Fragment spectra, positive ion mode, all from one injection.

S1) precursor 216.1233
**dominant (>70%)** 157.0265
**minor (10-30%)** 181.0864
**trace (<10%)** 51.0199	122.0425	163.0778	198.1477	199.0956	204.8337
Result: Neutral losses: H2O + NH3 to 181.0864. Ion formula probably C10H18NO4+. Some main peaks are unassigned, so the spectrum may be mixed. RT = 1.6 min

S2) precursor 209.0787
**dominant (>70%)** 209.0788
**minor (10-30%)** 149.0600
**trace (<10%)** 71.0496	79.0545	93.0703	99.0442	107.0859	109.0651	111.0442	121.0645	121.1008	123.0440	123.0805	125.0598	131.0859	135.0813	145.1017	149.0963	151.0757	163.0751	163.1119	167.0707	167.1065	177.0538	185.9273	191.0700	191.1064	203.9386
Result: Low-mass fragments fit 125.0598 C7H9O2+, 123.0805 C8H11O+, 109.0651 C7H9O+. Formula: undetermined. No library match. RT = 1.8 min

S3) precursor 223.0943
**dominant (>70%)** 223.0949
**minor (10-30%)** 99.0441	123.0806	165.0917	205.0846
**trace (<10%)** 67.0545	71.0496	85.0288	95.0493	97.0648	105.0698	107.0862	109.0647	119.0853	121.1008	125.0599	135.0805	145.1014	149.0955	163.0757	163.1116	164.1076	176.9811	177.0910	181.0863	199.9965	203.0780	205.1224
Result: Neutral losses: H2O to 205.0846. Likely formula C10H16O4 ([M+Na]+, ion C10H16NaO4+). RT = 1.9 min

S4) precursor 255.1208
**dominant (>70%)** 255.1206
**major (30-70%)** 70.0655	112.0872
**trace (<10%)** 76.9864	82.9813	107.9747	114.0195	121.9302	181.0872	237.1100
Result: Neutral losses: H2O to 237.1100. Low-mass fragments fit 112.0872 C5H10N3+, 70.0655 C4H8N+. Tentative formulas, best first: C9H15N6O3+, score 0.52. Top candidate: [M+H]+ of C9H14N6O3. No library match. RT = 1.8 min

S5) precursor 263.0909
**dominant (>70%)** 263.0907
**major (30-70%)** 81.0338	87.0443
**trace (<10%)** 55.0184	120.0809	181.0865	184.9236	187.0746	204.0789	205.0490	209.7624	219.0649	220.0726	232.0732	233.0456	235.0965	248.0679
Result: Neutral losses: CO to 235.0965. Low-mass fragments fit 87.0443 C4H7O2+, 81.0338 C5H5O+. Tentative formulas, best first: C14H15O5+, score 0.67. Top candidate: [M+H]+ of C14H14O5. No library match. RT = 2.0 min

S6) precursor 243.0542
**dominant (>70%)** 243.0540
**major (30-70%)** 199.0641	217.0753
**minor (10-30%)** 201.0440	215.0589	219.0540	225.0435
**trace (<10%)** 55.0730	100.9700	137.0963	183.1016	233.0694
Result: Neutral losses: H2O to 225.0435, CO to 215.0589, C2H2O to 201.0440, CO2 to 199.0641. Formula: undetermined. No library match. RT = 1.9 min

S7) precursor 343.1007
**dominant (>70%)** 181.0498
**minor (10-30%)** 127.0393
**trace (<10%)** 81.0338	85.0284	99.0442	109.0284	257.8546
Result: [M+H-H2O]+ of C15H20O10; a weak lead is COc1cc(C(=O)OCC2OC(O)C(O)C(O)C2O)cc(OC)c1O or something close to it. RT = 1.8 min.
Possible structures for C15H20O10 [M+H-H2O]+ (probability): COc1cc(C(=O)OCC2OC(O)C(O)C(O)C2O)cc(OC)c1O: 0.54 | Benzoic acid + 1O, 2MeO, O-Hex, COc1cc(C(=O)OC2OC(CO)C(O)C(O)C2O)cc(OC)c1O: 0.04 | other: 0.42

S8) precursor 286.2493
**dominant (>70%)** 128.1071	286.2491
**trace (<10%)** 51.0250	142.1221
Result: Peaks explained: 142.1221 C8H16NO+, 128.1071 C7H14NO+. Ion formula probably C15H32N3O2+. RT = 1.6 min

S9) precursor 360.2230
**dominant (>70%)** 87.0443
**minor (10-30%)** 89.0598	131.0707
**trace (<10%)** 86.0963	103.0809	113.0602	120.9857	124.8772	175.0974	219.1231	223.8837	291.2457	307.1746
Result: Low-mass fragments fit 131.0707 C6H11O3+, 89.0598 C4H9O2+, 87.0443 C4H7O2+. Formula: undetermined. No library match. RT = 2.0 min

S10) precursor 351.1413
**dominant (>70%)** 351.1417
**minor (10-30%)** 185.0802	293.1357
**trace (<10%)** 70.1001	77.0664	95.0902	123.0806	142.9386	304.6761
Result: The ion is C16H24NaO7+. A better scan would help confirm this. RT = 2.0 min.
Possible structures for C16H24O7 [M+Na]+ (probability): Rhododendrin, CC(CCc1ccc(O)cc1)OC1OC(CO)C(O)C(O)C1O: 0.20 | other: 0.80

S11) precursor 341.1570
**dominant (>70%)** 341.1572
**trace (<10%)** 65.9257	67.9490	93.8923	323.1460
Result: Neutral losses: H2O to 323.1460. Ion formula probably C15H26NaO7+. Another ion of the same compound would help confirm this. RT = 1.9 min

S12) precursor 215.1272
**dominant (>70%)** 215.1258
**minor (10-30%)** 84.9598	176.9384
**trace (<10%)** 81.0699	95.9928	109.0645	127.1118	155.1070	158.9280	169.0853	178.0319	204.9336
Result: Reads as inorganic or metal-containing ion. RT = 1.9 min

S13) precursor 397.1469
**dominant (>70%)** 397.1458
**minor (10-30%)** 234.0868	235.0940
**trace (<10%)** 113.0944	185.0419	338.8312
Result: Neutral losses: C6H10O5 to 235.0940. [M+Na]+ of C17H26O9; a weak lead is Dihydrosyringin, COc1cc(CCCO)cc(OC)c1OC1OC(CO)C(O)C(O)C1O or something close to it. RT = 1.9 min.
Possible structures for C17H26O9 [M+Na]+ (probability): COc1cc(CCCO)cc(CO)c1OC1OC(CO)C(O)C(O)C1O: 0.10 | Dihydrosyringin, COc1cc(CCCO)cc(OC)c1OC1OC(CO)C(O)C(O)C1O: 0.09 | COc1cc(CC(C)O)cc(OC)c1OC1OC(CO)C(O)C(O)C1O (in silico): 0.03 | COc1cc(CCCO)cc(OC2OC(CO)C(O)C(O)C2O)c1OC (in silico): 0.03 | other: 0.75

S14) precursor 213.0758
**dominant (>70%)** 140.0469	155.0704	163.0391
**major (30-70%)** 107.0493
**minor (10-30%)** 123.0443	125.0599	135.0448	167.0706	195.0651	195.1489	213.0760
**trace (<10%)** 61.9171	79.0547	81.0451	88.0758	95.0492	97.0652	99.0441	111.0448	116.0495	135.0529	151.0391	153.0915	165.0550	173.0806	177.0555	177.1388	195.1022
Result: Neutral losses: H2O to 195.0651, CH2O2 to 167.0706. Likely Danielone, COc1cc(C(=O)CO)cc(OC)c1O (C10H12O5, [M+H]+). Likely class: Organooxygen compounds. RT = 1.8 min.
Possible structures for C10H12O5 [M+H]+ (probability): Danielone, COc1cc(C(=O)CO)cc(OC)c1O: 0.74 | other: 0.26

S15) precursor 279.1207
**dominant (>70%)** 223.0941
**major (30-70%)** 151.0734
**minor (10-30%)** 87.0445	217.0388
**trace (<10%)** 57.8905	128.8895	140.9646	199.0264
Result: Ion formula probably C13H20NaO5+. Another ion of the same compound would help confirm this. RT = 1.7 min

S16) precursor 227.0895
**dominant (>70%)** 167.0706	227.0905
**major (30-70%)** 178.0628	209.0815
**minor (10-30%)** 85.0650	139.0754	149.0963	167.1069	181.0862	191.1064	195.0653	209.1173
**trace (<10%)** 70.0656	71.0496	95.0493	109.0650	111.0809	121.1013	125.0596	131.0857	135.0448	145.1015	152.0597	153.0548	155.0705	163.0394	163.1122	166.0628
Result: Low-mass fragments fit 153.0548 C8H9O3+, 85.0650 C5H9O+, 70.0656 C4H8N+. Formula: undetermined. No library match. RT = 1.9 min

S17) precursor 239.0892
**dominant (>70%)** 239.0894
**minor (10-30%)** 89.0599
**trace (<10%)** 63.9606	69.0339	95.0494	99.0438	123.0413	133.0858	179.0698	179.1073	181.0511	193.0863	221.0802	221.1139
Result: Likely formula C10H16O5 ([M+Na]+, ion C10H16NaO5+). RT = 1.9 min

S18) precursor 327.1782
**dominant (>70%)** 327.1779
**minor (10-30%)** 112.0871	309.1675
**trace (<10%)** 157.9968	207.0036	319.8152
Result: Neutral losses: H2O to 309.1675. Ion formula probably C15H28NaO6+. A better scan would help confirm this. RT = 1.8 min

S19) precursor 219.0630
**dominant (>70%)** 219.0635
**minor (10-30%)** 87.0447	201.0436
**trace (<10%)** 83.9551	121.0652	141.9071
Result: Peaks explained: 121.0652 C8H9O+, 87.0447 C4H7O2+. Ion formula probably C10H12NaO4+. RT = 1.9 min

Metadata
Species: Homo sapiens
MS platform: Q Exactive
Clinical group: Staphylococcus aureus device infection
Extract: ethanol-water (9:1)
Material: feces swab
Method: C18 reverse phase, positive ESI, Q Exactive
Treatment: bacteriophage therapy with antibiotics
Time: day 2
Project: Bacteriophage
